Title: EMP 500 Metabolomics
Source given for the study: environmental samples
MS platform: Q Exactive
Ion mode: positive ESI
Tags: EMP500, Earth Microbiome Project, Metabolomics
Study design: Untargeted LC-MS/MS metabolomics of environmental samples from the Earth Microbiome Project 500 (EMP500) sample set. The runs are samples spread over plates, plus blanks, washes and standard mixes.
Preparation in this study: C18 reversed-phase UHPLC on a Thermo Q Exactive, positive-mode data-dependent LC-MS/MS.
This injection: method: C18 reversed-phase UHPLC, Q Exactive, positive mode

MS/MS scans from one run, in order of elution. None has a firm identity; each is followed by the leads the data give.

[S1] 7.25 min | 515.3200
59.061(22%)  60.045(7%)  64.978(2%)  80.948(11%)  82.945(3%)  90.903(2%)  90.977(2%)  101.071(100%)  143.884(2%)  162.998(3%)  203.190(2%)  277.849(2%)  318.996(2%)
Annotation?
By mass alone: 101.071 C4H9N2O+, 60.045 C2H6NO+, 59.061 C2H7N2+.

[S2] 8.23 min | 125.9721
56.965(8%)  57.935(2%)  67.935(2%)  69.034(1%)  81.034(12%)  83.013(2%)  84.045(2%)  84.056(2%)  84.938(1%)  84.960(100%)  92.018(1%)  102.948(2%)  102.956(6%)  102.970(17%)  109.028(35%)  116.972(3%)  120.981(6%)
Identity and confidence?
Reads as inorganic or metal-containing ion.

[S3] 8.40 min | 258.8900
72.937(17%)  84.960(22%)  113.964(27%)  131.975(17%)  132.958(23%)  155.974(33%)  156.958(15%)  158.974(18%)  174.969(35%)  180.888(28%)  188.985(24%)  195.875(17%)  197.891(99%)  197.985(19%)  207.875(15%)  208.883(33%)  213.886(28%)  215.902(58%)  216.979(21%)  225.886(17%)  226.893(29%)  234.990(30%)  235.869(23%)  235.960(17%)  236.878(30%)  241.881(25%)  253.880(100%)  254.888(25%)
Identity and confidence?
Reads as inorganic or metal-containing ion.

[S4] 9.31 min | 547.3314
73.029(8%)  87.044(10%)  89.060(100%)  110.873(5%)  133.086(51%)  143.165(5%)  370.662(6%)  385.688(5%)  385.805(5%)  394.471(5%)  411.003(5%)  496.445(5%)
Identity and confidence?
Likely dodecaethylene glycol, OCCOCCOCCOCCOCCOCCOCCOCCOCCOCCOCCOCCO (C24H50O13, [M+H]+).
Structure candidates for C24H50O13 [M+H]+, most likely first: 81% dodecaethylene glycol, OCCOCCOCCOCCOCCOCCOCCOCCOCCOCCOCCOCCO | 19% none of these
Fragment ions: 89.060: C4H9O2+ (piece *CCOCCO) | 87.044: C4H7O2+ | 73.029: C3H5O2+
